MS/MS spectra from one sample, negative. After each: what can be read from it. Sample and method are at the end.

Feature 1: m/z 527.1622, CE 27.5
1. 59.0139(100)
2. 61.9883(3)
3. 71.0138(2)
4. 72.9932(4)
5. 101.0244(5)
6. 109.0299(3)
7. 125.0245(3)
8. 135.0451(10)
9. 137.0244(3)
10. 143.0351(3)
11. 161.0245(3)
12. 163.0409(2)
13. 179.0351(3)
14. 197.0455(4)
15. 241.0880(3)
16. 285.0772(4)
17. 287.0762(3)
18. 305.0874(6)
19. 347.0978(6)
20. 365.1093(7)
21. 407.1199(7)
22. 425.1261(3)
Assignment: Ion formula probably C20H31O16-.
Peak assignments: 407.1199 C16H23O12-; 365.1093 C14H21O11-; 347.0978 C14H19O10-; 305.0874 C12H17O9-; 197.0455 C9H9O5-; 135.0451 C8H7O2-; 101.0244 C4H5O3-; 72.9932 C2HO3-; 59.0139 C2H3O2-

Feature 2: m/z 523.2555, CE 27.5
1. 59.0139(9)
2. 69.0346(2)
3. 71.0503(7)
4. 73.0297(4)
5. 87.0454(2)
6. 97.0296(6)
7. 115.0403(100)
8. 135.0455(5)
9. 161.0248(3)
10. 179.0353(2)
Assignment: Ion formula probably C27H39O10-.
Peak assignments: 135.0455 C8H7O2-; 115.0403 C5H7O3-; 97.0296 C5H5O2-; 71.0503 C4H7O-; 59.0139 C2H3O2-

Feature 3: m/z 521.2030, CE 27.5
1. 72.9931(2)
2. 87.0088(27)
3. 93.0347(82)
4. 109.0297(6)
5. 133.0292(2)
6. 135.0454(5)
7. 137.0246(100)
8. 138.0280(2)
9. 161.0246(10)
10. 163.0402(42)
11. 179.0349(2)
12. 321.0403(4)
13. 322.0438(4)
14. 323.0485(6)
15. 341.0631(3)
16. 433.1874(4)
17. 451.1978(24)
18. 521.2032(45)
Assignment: C26H33O11-; most likely C26H34O11 as [M-H]-. No structure assigned.
Peak assignments: 521.2032 precursor; 451.1978 C23H31O9- loss of C3H2O2; 163.0402 C9H7O3-; 161.0246 C9H5O3-; 137.0246 C7H5O3-; 135.0454 C8H7O2-; 109.0297 C6H5O2-; 93.0347 C6H5O-; 87.0088 C3H3O3-

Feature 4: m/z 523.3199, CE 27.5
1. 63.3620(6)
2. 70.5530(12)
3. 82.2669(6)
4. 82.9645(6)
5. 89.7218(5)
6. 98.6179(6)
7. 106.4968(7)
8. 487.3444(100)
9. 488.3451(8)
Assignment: [M+Cl]- of C30H48O5; best candidate, uncertain: Asiatic Acid, CC1CCC2(C(=O)O)CCC3(C)C(=CCC4C5(C)CC(O)C(O)C(C)(CO)C5CCC43C)C2C1C. Likely class: Prenol lipids.
Structure candidates for C30H48O5 [M+Cl]-, most likely first: Asiatic Acid, CC1CCC2(C(=O)O)CCC3(C)C(=CCC4C5(C)CC(O)C(O)C(C)(CO)C5CCC43C)C2C1C: 0.51; euscaphic acid, CC1CCC2(C(=O)O)CCC3(C)C(=CCC4C5(C)CC(O)C(O)C(C)(C)C5CCC43C)C2C1(C)O: 0.10; bayogenin, CC1(C)CCC2(C(=O)O)CCC3(C)C(=CCC4C5(C)CC(O)C(O)C(C)(CO)C5CCC43C)C2C1: 0.08; none of these: 0.31
Peak assignments: 487.3444 C30H47O5- loss of HCl

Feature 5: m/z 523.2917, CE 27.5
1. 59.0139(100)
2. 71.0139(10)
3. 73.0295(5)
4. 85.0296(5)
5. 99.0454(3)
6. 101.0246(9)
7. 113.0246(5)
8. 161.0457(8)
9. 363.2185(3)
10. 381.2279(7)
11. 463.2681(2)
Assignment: Ion formula probably C28H43O9-.
Structure candidates for C28H44O9 [M-H]-, most likely first: Xylongoic acid C, CC(=O)OCC1OC(OCCC2(C)CCC3C(=CCC4C(C)(C(=O)O)CCCC34C)C2)C(O)C(O)C1O: 0.08; CC(=O)OC1C(OCCC2(C)CCC3C(=CCC4C(C)(C(=O)O)CCCC34C)C2)OC(CO)C(O)C1O (in silico): 0.07; C=CC(C)(CCC1C(=C)CCC2C(C)(C(=O)O)CCCC12C)OC1OC(CO)C(O)C(O)C1OC(C)=O (in silico): 0.03; none of these: 0.82
Peak assignments: 381.2279 C21H33O6-; 161.0457 C6H9O5-; 113.0246 C5H5O3-; 101.0246 C4H5O3-; 85.0296 C4H5O2-; 73.0295 C3H5O2-; 71.0139 C3H3O2-; 59.0139 C2H3O2-

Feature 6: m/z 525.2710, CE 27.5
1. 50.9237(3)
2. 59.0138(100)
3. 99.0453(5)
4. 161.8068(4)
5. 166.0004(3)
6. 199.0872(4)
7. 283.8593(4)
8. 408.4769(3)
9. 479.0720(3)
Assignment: Ion formula probably C27H41O10-.
Peak assignments: 99.0453 C5H7O2-; 59.0138 C2H3O2-

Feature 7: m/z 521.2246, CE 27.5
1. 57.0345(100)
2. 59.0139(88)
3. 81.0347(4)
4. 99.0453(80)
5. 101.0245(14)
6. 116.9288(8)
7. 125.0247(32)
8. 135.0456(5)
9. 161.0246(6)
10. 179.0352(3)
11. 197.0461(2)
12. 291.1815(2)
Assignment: C23H37O13-; most likely C23H38O13 as [M-H]-. No structure assigned.
Peak assignments: 161.0246 C9H5O3-; 135.0456 C8H7O2-; 125.0247 C6H5O3-; 101.0245 C4H5O3-; 99.0453 C5H7O2-; 59.0139 C2H3O2-; 57.0345 C3H5O-

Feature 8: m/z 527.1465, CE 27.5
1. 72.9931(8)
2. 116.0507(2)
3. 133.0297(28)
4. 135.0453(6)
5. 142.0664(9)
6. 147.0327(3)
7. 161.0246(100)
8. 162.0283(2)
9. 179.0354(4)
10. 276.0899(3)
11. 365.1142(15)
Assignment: By mass alone: 142.0664 C10H8N-, 72.9931 C2HO3-. Formula candidates: C29H23N2O8- 0.25.

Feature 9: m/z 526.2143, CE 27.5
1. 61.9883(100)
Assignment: Formula candidates: C21H36NO14- 0.90.

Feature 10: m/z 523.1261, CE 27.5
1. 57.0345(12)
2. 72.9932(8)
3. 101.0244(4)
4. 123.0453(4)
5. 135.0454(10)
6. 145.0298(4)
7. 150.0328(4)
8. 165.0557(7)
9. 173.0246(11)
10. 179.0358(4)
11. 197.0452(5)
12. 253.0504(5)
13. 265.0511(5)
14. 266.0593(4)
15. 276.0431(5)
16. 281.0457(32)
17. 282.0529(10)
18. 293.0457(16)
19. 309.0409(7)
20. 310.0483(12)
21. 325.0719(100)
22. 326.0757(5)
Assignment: By mass alone: 72.9932 C2HO3-, 57.0345 C3H5O-. Formula candidates: C27H23O11- 0.28.

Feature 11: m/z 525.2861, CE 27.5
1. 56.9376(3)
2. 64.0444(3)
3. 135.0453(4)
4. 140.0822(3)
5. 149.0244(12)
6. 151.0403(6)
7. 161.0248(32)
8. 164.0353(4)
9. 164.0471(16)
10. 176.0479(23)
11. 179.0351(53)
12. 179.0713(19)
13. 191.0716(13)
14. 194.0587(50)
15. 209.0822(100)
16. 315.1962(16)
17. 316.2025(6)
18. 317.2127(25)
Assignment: Ion formula probably C31H41O7-.
Peak assignments: 317.2127 C20H29O3-; 315.1962 C20H27O3-; 209.0822 C11H13O4-; 194.0587 C10H10O4-•; 191.0716 C11H11O3-; 179.0713 C10H11O3-; 179.0351 C9H7O4-; 176.0479 C10H8O3-•; 161.0248 C9H5O3-; 151.0403 C8H7O3-; 149.0244 C8H5O3-

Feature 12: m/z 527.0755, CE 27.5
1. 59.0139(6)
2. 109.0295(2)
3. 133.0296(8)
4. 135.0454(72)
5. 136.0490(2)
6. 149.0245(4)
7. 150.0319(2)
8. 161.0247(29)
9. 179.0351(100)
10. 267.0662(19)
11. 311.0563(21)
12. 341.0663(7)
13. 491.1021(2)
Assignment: Ion formula probably C26H20ClO10-.
Peak assignments: 341.0663 C18H13O7-; 311.0563 C17H11O6-; 267.0662 C16H11O4-; 179.0351 C9H7O4-; 161.0247 C9H5O3-; 149.0245 C8H5O3-; 135.0454 C8H7O2-; 133.0296 C8H5O2-; 59.0139 C2H3O2-

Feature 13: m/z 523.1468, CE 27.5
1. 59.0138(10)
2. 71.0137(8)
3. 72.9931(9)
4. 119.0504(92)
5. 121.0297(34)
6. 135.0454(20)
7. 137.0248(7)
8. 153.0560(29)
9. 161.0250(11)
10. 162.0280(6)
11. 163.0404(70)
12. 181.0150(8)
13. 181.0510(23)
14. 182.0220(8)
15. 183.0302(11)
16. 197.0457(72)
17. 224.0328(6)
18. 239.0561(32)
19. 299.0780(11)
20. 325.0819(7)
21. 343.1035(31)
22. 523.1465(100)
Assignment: Ion formula probably C24H27O13-.
Peak assignments: 523.1465 precursor; 343.1035 C15H19O9-; 299.0780 C13H15O8-; 239.0561 C11H11O6-; 197.0457 C9H9O5-; 183.0302 C8H7O5-; 181.0510 C9H9O4-; 181.0150 C8H5O5-; 163.0404 C9H7O3-; 161.0250 C9H5O3-; 153.0560 C8H9O3-; 137.0248 C7H5O3-; 135.0454 C8H7O2-; 121.0297 C7H5O2-; 119.0504 C8H7O-; 72.9931 C2HO3-; 71.0137 C3H3O2-; 59.0138 C2H3O2-

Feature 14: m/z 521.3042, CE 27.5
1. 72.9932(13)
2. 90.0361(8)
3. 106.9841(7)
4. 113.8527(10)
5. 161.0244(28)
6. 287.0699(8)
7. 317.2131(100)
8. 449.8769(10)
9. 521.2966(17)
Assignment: Formula candidates: C29H46O6P- 0.77. The first would be C29H47O6P as [M-H]-. Under C29H46O6P-: main product ions: 317.2131 C20H29O3-, 287.0699 C12H16O6P-, 161.0244 C9H5O3-, 72.9932 C2HO3-.

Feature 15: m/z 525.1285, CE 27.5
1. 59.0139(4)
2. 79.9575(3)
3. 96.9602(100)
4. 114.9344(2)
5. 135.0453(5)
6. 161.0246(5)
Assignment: Formula candidates: C20H29O14S- 0.17.
